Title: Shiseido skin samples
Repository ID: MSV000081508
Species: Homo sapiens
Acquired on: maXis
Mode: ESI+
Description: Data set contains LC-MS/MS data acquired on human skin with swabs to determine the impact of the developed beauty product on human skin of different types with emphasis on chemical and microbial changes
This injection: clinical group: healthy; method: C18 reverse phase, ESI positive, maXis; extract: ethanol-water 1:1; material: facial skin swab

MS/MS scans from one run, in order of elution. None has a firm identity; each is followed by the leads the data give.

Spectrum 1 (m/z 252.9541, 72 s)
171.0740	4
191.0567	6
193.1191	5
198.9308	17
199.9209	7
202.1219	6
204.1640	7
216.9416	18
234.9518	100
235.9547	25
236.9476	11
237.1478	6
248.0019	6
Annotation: Likely inorganic or metal-containing ion.

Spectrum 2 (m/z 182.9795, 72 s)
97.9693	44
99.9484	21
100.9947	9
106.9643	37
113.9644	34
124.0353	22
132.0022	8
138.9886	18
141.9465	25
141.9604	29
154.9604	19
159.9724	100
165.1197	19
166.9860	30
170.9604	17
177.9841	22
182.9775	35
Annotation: Likely inorganic or metal-containing ion. A better scan would help confirm this.

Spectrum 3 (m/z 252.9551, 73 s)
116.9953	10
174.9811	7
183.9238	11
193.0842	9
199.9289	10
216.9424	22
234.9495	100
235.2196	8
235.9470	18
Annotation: Likely inorganic or metal-containing ion.

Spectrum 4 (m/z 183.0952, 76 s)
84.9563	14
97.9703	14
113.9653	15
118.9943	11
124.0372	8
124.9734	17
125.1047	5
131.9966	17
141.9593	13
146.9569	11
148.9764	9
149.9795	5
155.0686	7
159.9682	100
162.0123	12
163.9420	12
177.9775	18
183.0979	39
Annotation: Likely inorganic or metal-containing ion. A better scan would help confirm this.

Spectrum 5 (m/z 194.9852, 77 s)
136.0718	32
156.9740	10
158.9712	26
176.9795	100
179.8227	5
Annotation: Likely inorganic or metal-containing ion.

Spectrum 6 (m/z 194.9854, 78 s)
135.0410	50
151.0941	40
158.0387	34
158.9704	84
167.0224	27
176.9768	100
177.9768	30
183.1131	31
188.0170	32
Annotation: Likely inorganic or metal-containing ion. A better scan would help confirm this.

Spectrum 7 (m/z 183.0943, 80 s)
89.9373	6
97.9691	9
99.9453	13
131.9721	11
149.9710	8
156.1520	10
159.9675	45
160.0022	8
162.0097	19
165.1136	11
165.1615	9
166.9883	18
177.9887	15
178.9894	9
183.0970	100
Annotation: Likely inorganic or metal-containing ion. A better scan would help confirm this.

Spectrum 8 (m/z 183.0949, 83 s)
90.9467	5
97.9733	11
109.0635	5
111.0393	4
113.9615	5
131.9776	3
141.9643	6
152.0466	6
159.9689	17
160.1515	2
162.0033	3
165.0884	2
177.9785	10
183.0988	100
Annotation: Likely inorganic or metal-containing ion. A better scan would help confirm this.

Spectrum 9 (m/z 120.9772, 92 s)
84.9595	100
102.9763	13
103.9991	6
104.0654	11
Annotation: Likely inorganic or metal-containing ion.

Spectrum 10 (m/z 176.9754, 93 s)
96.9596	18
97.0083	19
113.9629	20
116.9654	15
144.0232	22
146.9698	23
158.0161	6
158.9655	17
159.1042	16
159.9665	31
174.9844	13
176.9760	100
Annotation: Neutral losses: H2O to 158.9655, HPO3 to 97.0083. No formula scored well. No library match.

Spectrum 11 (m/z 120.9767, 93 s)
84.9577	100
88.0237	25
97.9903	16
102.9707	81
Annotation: Likely inorganic or metal-containing ion. A better scan would help confirm this.

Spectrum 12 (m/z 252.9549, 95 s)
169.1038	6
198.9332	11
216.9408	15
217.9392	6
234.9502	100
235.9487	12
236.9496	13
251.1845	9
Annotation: Likely inorganic or metal-containing ion.

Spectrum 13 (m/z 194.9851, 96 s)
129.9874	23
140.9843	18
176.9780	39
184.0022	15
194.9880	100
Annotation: Likely inorganic or metal-containing ion. A better scan would help confirm this.

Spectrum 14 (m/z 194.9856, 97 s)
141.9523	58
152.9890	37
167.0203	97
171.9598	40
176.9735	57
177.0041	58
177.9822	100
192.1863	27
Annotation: Likely inorganic or metal-containing ion. A better scan would help confirm this.

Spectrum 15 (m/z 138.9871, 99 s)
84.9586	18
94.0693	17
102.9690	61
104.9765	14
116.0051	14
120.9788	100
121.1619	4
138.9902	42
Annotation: Likely inorganic or metal-containing ion. A better scan would help confirm this.

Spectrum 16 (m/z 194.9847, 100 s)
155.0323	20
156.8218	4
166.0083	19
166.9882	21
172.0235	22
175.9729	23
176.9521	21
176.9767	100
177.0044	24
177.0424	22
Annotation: Likely inorganic or metal-containing ion. A better scan would help confirm this.

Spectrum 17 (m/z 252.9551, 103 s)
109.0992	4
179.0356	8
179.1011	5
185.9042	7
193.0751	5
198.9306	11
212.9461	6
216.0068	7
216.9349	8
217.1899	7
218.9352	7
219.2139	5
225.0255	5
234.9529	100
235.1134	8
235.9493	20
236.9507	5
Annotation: Likely inorganic or metal-containing ion.

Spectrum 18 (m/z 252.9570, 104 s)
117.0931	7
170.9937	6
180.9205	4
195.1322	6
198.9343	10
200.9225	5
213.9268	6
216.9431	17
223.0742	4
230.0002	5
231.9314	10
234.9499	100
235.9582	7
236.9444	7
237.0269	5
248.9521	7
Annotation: Likely inorganic or metal-containing ion.

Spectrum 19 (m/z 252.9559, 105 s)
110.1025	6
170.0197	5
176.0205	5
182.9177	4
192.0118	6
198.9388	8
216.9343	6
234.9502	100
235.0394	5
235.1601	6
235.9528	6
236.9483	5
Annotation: Likely inorganic or metal-containing ion.

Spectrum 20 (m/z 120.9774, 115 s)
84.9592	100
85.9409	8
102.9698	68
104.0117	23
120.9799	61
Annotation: Likely inorganic or metal-containing ion. A better scan would help confirm this.

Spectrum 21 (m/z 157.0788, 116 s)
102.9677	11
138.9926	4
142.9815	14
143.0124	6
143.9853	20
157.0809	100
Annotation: Tentative composition C7H13N2S+. A better scan would help confirm this.

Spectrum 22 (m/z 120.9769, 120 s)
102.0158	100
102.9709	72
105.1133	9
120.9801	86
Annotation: Likely inorganic or metal-containing ion. A better scan would help confirm this.
